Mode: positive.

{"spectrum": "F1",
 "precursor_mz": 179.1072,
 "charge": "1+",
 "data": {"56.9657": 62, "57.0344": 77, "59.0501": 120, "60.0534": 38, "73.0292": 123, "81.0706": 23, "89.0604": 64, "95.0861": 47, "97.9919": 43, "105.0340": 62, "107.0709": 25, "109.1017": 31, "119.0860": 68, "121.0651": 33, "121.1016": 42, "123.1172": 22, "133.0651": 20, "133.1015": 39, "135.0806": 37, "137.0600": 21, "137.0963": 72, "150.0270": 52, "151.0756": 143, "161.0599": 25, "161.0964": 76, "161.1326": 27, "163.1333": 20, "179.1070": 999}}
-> Fragments with one fitting formula: 151.0756 C9H11O2+, 137.0963 C9H13O+, 137.0600 C8H9O2+, 135.0806 C9H11O+, 133.1015 C10H13+, 123.1172 C9H15+, 121.1016 C9H13+, 121.0651 C8H9O+, 119.0860 C9H11+, 109.1017 C8H13+, 95.0861 C7H11+. tR 39.4 min.

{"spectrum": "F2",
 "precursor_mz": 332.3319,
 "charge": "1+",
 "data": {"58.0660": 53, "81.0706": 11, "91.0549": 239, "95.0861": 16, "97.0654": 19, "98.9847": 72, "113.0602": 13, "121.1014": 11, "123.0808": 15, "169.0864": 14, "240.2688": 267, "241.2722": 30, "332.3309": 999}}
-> Fragments with one fitting formula: 123.0808 C8H11O+, 97.0654 C6H9O+, 95.0861 C7H11+, 91.0549 C7H7+. Often a marker: 91.0549 (benzyl or tropylium); isomers are possible. tR 39.4 min.

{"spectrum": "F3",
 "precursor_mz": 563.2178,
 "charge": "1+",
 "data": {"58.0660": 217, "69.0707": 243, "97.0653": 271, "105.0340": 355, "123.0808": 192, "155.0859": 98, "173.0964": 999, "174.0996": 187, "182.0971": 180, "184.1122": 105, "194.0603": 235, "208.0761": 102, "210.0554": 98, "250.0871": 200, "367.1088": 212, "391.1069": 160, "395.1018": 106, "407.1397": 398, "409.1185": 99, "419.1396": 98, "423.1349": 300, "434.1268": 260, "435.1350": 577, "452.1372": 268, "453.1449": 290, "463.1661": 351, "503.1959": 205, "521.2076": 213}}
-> Fragments with one fitting formula: 155.0859 C12H11+, 123.0808 C8H11O+, 97.0653 C6H9O+. tR 39.5 min.

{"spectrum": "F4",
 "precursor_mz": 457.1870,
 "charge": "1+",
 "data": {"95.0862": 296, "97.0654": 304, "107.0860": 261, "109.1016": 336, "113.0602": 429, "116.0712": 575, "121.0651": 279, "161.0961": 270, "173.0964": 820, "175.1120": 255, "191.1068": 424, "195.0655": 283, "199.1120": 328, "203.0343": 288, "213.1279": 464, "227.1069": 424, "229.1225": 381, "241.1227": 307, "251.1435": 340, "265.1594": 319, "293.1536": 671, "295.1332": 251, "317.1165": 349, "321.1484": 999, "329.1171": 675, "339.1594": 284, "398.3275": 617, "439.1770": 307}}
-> Fragments with one fitting formula: 161.0961 C11H13O+, 121.0651 C8H9O+, 116.0712 C5H10NO2+, 113.0602 C6H9O2+, 109.1016 C8H13+, 107.0860 C8H11+, 97.0654 C6H9O+, 95.0862 C7H11+. tR 39.5 min.

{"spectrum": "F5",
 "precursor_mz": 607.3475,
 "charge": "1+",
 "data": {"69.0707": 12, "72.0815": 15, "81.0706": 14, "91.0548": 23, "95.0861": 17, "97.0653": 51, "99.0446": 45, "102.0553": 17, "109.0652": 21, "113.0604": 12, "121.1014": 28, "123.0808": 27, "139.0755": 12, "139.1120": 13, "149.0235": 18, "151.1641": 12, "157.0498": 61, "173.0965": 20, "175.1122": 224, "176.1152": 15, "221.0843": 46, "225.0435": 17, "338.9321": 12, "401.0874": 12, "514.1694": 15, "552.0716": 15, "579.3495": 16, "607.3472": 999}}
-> Fragments with one fitting formula: 157.0498 C7H9O4+, 139.1120 C9H15O+, 123.0808 C8H11O+, 121.1014 C9H13+, 113.0604 C6H9O2+, 109.0652 C7H9O+, 102.0553 C4H8NO2+, 99.0446 C5H7O2+, 97.0653 C6H9O+, 95.0861 C7H11+, 91.0548 C7H7+. tR 39.6 min.

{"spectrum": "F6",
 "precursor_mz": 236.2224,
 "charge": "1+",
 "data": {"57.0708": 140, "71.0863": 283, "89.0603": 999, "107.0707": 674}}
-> Fragments with one fitting formula: 107.0707 C4H11O3+. tR 39.6 min.

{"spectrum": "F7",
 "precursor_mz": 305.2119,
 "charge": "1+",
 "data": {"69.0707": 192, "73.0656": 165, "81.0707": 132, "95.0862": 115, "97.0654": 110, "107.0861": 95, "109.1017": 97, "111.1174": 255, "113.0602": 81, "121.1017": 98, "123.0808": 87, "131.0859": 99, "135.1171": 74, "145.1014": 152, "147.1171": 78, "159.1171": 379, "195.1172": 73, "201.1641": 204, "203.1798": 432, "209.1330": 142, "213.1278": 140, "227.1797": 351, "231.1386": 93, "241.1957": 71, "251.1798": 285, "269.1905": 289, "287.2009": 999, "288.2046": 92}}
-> Fragments with one fitting formula: 159.1171 C12H15+, 147.1171 C11H15+, 145.1014 C11H13+, 135.1171 C10H15+, 131.0859 C10H11+, 123.0808 C8H11O+, 121.1017 C9H13+, 113.0602 C6H9O2+, 111.1174 C8H15+, 109.1017 C8H13+, 107.0861 C8H11+, 97.0654 C6H9O+, 95.0862 C7H11+. tR 39.7 min.

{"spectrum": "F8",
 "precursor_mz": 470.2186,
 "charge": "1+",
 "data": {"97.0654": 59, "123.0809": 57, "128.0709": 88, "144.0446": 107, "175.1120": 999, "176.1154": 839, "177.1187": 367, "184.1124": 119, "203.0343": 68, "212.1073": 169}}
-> Fragments with one fitting formula: 128.0709 C6H10NO2+, 123.0809 C8H11O+, 97.0654 C6H9O+. tR 39.7 min.

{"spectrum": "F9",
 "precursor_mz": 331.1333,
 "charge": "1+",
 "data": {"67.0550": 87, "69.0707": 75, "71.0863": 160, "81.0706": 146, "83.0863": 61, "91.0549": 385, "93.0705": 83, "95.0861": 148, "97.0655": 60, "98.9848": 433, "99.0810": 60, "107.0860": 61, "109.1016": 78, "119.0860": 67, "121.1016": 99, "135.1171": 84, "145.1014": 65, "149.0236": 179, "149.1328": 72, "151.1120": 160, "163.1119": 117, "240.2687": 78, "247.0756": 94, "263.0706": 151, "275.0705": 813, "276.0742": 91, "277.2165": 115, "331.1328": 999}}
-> Fragments with one fitting formula: 163.1119 C11H15O+, 151.1120 C10H15O+, 149.1328 C11H17+, 145.1014 C11H13+, 135.1171 C10H15+, 121.1016 C9H13+, 119.0860 C9H11+, 109.1016 C8H13+, 107.0860 C8H11+, 99.0810 C6H11O+, 95.0861 C7H11+, 93.0705 C7H9+, 91.0549 C7H7+. Often a marker: 91.0549 (benzyl or tropylium); isomers are possible. tR 39.7 min.

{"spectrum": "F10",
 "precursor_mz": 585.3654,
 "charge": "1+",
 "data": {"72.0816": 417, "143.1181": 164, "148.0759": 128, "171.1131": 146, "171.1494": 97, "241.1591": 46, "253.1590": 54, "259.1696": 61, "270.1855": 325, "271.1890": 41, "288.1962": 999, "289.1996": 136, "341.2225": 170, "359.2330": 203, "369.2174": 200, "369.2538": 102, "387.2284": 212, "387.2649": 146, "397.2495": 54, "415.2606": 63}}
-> Fragments with one fitting formula: 171.1494 C9H19N2O+, 171.1131 C8H15N2O2+, 143.1181 C7H15N2O+. tR 39.7 min.

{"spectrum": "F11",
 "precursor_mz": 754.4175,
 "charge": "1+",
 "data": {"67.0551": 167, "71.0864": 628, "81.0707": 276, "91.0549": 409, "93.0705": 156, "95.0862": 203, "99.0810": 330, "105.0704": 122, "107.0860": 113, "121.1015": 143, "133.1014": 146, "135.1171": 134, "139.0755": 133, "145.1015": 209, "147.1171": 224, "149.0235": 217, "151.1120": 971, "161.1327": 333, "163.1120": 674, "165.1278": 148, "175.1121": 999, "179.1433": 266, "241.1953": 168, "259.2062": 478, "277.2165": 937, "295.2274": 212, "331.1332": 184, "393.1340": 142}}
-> Fragments with one fitting formula: 165.1278 C11H17O+, 163.1120 C11H15O+, 161.1327 C12H17+, 151.1120 C10H15O+, 147.1171 C11H15+, 145.1015 C11H13+, 135.1171 C10H15+, 133.1014 C10H13+, 121.1015 C9H13+, 107.0860 C8H11+, 105.0704 C8H9+, 99.0810 C6H11O+, 95.0862 C7H11+, 93.0705 C7H9+, 91.0549 C7H7+. Often a marker: 91.0549 (benzyl or tropylium); isomers are possible. tR 39.7 min.

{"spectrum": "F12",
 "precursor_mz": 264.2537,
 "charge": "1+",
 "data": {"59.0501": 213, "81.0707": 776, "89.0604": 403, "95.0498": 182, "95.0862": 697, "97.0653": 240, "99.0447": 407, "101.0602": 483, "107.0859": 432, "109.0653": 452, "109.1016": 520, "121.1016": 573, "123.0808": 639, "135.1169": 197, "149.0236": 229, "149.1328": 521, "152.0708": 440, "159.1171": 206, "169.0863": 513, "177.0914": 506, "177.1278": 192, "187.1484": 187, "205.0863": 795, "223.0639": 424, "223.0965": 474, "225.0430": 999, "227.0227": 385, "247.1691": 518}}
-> Unassigned. tR 39.7 min.

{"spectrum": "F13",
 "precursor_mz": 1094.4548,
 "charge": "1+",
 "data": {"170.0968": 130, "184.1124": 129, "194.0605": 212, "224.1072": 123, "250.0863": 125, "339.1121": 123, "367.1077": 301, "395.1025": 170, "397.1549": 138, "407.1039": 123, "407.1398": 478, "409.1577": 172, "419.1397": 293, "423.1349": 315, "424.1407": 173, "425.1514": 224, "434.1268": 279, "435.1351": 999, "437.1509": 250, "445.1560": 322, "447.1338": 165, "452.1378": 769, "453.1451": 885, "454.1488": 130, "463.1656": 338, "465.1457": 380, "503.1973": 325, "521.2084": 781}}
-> Fragments with one fitting formula: 170.0968 C12H12N+. tR 39.8 min.

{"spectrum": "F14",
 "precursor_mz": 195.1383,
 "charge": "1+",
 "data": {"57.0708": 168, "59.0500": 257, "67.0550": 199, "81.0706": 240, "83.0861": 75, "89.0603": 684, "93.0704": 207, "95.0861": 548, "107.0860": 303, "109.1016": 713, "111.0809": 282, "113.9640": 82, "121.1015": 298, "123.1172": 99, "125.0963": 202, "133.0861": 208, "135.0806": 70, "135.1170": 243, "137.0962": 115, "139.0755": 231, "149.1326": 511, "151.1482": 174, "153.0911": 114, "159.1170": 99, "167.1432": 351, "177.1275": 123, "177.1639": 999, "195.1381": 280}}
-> Fragments with one fitting formula: 167.1432 C11H19O+, 151.1482 C11H19+, 149.1326 C11H17+, 137.0962 C9H13O+, 135.1170 C10H15+, 135.0806 C9H11O+, 125.0963 C8H13O+, 123.1172 C9H15+, 121.1015 C9H13+, 111.0809 C7H11O+, 109.1016 C8H13+, 107.0860 C8H11+, 95.0861 C7H11+, 93.0704 C7H9+, 89.0603 C4H9O2+, 83.0861 C6H11+. Often a marker: 89.0603 (polyethylene glycol unit); isomers are possible. tR 39.8 min.

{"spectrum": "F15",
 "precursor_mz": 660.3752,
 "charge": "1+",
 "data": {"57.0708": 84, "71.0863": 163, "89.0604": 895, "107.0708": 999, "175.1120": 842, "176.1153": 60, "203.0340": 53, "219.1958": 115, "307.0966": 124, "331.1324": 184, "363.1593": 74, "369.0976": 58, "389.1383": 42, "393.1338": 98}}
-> Fragments with one fitting formula: 107.0708 C4H11O3+, 89.0604 C4H9O2+. Often a marker: 89.0604 (polyethylene glycol unit); isomers are possible. tR 39.8 min.

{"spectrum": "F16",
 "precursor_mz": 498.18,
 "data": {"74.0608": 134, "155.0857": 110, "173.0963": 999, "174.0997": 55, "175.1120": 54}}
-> Fragments with one fitting formula: 155.0857 C12H11+. tR 39.8 min.

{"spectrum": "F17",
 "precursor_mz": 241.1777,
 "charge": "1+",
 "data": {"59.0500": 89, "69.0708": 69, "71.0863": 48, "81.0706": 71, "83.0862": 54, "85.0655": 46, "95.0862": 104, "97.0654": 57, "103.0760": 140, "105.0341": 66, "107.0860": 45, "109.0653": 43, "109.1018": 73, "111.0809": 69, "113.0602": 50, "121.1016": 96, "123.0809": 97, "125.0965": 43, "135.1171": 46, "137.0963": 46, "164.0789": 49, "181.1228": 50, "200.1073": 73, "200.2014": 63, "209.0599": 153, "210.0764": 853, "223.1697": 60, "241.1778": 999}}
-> Fragments with one fitting formula: 103.0760 C5H11O2+. tR 39.8 min.

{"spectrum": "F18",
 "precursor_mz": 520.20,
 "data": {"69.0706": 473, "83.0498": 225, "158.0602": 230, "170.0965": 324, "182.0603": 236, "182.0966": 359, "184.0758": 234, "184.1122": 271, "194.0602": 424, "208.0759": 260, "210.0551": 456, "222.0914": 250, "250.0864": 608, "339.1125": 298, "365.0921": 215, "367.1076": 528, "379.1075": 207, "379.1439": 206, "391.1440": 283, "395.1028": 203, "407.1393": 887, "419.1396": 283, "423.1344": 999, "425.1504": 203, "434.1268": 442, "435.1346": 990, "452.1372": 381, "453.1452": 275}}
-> Fragments with one fitting formula: 170.0965 C12H12N+, 83.0498 C5H7O+. tR 39.9 min.

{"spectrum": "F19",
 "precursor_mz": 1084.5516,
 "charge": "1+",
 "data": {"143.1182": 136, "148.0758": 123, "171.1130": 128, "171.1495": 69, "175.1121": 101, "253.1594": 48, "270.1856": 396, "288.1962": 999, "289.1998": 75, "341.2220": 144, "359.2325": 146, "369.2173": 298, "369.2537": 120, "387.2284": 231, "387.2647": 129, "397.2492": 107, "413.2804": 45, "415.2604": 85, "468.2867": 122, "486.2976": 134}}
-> Fragments with one fitting formula: 171.1495 C9H19N2O+, 171.1130 C8H15N2O2+, 143.1182 C7H15N2O+. tR 39.9 min.

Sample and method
Sample origin: Aspergillus terreus
Mass spectrometer: Q Exactive
Study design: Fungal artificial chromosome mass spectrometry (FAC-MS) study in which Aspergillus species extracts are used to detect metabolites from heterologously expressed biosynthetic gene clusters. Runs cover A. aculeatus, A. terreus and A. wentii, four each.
Title: FAC-MS A terreus
